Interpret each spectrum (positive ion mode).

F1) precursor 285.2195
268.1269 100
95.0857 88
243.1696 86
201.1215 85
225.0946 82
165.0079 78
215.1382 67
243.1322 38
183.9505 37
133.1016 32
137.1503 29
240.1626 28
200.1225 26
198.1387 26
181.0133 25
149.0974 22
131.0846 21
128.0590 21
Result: Losses from the precursor: C2H7N to 240.1626. By mass alone: 149.0974 C10H13O+, 133.1016 C10H13+, 95.0857 C7H11+. RT 2.2 min.

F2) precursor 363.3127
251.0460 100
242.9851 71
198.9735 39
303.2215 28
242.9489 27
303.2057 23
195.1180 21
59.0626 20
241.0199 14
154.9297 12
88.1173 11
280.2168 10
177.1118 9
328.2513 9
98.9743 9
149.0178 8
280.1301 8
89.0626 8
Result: Best ion formula, uncertain: C20H43O5+. A better scan would help confirm this. RT 1.8 min.

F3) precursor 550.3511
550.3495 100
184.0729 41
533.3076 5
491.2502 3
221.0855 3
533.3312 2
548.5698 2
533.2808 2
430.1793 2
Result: The ion is C27H53NO8P+. A better scan would help confirm this. Estimated probability 0.94. RT 1.9 min.
Chance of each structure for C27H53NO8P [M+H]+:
  CCCCCCCCC=CCCCCCCCC(=O)OC(COC=O)COP(=O)(O)OCC[N+](C)(C)C, p=6%
  CCCCCCCCC=CCCCCCCCC(=O)OCC(COP(=O)(O)OCC[N+](C)(C)C)OC=O, p=5%
  something else, p=89%
Fragment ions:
  184.0729 C5H15NO4P+
  550.3495 precursor

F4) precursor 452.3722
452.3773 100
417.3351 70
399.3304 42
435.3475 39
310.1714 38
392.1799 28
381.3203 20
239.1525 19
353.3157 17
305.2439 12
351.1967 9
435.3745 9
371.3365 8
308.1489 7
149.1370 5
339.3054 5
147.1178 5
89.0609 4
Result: Losses from the precursor: NH3 to 435.3475, H2O + NH3 to 417.3351. By mass alone: 147.1178 C11H15+, 89.0609 C4H9O2+. RT 2.1 min.

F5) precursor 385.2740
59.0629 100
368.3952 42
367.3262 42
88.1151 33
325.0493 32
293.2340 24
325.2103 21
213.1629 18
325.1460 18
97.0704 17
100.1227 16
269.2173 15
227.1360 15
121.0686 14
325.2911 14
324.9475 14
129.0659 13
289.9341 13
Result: By mass alone: 129.0659 C5H9N2O2+. RT 2.0 min.

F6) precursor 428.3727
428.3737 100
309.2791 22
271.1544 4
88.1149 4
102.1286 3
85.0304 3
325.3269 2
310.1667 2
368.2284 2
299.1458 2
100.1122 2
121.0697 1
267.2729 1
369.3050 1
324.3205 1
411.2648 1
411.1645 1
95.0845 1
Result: Best ion formula, uncertain: C25H50NO4+. Estimated probability 0.90. RT 2.3 min.
Fragment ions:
  100.1122 C6H14N+
  102.1286 C6H16N+
  309.2791 C20H37O2+
  428.3737 precursor

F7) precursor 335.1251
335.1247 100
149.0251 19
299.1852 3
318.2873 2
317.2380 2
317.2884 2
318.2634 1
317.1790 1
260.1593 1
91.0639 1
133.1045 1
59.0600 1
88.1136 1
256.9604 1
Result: The ion is C19H20NaO4+. Another ion of the same compound would help confirm this. RT 2.2 min.

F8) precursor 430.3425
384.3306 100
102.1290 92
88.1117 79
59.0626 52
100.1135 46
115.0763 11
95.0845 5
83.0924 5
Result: By mass alone: 115.0763 C6H11O2+, 102.1290 C6H16N+, 88.1117 C5H14N+. RT 1.9 min.

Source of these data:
Sample origin: Mus musculus
Study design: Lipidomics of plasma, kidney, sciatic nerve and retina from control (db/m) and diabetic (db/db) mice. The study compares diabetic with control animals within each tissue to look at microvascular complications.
This injection: health: diabetic; material: retina; enos background: +/+; genotype: db/db
Study: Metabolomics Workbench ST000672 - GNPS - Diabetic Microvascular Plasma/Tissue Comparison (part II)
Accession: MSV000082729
